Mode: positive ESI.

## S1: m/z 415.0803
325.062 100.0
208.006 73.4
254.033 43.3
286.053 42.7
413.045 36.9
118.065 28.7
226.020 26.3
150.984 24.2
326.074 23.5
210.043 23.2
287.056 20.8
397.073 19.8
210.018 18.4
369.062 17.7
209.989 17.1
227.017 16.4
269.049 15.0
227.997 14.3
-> Formula candidates: C16H19N2O9S+, score 0.59. If right, neutral C16H18N2O9S, [M+H]+. If C16H19N2O9S+: fragments: 397.073 C16H17N2O8S+, 286.053 C15H12NO3S+, 269.049 C12H13O5S+, 254.033 C7H12NO7S+, 227.997 C8H6NO5S+, 226.020 C5H8NO9+, 210.043 C6H12NO5S+, 209.989 C4H4NO9+, 208.006 C9H6NO3S+, 118.065 C8H8N+. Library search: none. Elutes at 157 s.

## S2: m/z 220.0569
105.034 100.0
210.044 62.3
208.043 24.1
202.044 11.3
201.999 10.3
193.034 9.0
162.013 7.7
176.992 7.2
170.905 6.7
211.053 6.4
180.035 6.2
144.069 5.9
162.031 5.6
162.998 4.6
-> Tentative composition C9H11NNaO4+. This ion alone may not settle the call. Elutes at 154 s.

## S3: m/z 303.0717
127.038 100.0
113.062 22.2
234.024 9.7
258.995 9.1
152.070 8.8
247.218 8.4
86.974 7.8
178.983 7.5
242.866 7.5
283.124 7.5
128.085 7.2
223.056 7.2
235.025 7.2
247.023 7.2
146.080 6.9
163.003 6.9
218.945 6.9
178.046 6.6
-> Tentative composition C11H12N4NaO5+. This ion alone may not settle the call. (p = 0.57). Elutes at 39 s.
Peak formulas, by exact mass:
  152.070 = C8H10NO2+

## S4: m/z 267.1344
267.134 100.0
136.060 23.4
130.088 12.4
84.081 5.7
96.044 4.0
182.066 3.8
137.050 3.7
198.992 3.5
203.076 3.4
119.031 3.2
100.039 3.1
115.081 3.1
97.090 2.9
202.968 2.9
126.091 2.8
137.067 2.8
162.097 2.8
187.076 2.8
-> Formula: undetermined. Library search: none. Elutes at 31 s.

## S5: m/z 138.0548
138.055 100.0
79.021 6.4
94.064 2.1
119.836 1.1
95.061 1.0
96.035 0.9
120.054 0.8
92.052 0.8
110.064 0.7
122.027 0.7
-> Composition C7H8NO2+; not identified further. Elutes at 17 s.

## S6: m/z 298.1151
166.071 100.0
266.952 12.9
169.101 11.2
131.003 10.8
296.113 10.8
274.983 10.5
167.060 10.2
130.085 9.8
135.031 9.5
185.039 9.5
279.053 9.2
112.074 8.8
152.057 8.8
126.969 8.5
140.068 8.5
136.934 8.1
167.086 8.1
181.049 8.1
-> Tentative composition C11H16N5O5+. (p = 0.69). Elutes at 47 s.
Peak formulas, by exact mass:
  135.031 = C5H3N4O+
  152.057 = C5H6N5O+

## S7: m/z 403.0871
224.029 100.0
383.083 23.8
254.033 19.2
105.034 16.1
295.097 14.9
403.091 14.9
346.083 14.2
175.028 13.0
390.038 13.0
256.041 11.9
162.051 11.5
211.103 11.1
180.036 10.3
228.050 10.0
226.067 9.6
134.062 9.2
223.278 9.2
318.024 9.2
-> Formula: undetermined. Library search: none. Elutes at 148 s.

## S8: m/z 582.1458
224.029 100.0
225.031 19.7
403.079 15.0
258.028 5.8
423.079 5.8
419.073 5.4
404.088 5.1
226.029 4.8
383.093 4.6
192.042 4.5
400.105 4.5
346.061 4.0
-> Formula candidates: C23H29NNaO15+, score 0.11. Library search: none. Elutes at 160 s.

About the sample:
Organism: Mus musculus
Mass spectrometer: Bruker impact HD (Q-TOF)
Preparation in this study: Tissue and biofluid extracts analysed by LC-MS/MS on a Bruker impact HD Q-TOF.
Treatment: poly(I:C) (maternal immune stimulation)
Time: embryonic day 17.5
Material: urine
Title: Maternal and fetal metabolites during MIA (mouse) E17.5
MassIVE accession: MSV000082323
